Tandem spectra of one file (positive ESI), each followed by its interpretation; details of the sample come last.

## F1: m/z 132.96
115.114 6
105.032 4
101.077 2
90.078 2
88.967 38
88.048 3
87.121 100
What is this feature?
Reads as inorganic or metal-containing ion. This scan alone may not settle the call. Elutes at 222 s.

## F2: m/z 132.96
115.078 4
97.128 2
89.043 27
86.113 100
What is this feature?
Reads as inorganic or metal-containing ion. This scan alone may not settle the call. Elutes at 225 s.

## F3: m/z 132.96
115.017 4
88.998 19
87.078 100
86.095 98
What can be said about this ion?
Reads as inorganic or metal-containing ion. This scan alone may not settle the call. Elutes at 229 s.

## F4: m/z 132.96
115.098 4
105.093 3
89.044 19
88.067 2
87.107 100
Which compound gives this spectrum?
Reads as inorganic or metal-containing ion. This scan alone may not settle the call. Elutes at 232 s.

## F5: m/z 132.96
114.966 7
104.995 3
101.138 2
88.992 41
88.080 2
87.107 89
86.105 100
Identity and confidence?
Reads as inorganic or metal-containing ion. This scan alone may not settle the call. Elutes at 221 s.

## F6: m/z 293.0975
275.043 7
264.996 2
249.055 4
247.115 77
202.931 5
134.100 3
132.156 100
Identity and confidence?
Reads as metal adduct ion. This scan alone may not settle the call. Elutes at 222 s.

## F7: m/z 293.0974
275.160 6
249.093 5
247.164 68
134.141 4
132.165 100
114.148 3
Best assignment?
Reads as metal adduct ion. This scan alone may not settle the call. Elutes at 234 s.

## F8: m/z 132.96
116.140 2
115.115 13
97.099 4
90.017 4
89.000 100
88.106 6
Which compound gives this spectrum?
Reads as inorganic or metal-containing ion. This scan alone may not settle the call. Elutes at 220 s.

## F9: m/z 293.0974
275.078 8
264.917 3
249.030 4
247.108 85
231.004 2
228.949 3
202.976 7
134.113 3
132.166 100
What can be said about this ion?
Reads as metal adduct ion. This scan alone may not settle the call. Elutes at 220 s.

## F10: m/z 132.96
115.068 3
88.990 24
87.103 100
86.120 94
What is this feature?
Reads as inorganic or metal-containing ion. This scan alone may not settle the call. Elutes at 226 s.

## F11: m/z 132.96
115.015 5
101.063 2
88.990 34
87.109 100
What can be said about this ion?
Reads as inorganic or metal-containing ion. This scan alone may not settle the call. Elutes at 223 s.

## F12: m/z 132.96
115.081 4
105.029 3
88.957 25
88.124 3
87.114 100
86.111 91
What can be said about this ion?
Reads as inorganic or metal-containing ion. This scan alone may not settle the call. Elutes at 224 s.

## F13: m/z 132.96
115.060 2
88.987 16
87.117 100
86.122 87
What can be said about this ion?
Reads as inorganic or metal-containing ion. This scan alone may not settle the call. Elutes at 234 s.

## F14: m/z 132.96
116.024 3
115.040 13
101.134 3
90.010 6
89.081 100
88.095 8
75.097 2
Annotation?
Reads as inorganic or metal-containing ion. This scan alone may not settle the call. Elutes at 233 s.

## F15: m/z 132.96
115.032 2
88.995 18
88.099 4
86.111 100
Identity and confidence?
Reads as inorganic or metal-containing ion. This scan alone may not settle the call. Elutes at 231 s.

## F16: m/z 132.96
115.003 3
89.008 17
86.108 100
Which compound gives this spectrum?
Reads as inorganic or metal-containing ion. This scan alone may not settle the call. Elutes at 230 s.

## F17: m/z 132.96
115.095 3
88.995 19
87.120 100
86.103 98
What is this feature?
Reads as inorganic or metal-containing ion. This scan alone may not settle the call. Elutes at 228 s.

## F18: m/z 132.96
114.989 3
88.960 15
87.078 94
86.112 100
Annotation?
Reads as inorganic or metal-containing ion. This scan alone may not settle the call. Elutes at 235 s.

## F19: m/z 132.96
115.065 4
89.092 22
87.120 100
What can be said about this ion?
Reads as inorganic or metal-containing ion. This scan alone may not settle the call. Elutes at 227 s.

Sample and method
Instrument: LTQ Orbitrap Velos (Thermo Scientific)
Study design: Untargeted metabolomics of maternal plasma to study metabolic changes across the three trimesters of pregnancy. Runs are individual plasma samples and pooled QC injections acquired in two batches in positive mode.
Run type: pooled QC
Title: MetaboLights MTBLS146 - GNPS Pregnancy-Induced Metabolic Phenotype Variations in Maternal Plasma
Tags: Homo sapiens
Repository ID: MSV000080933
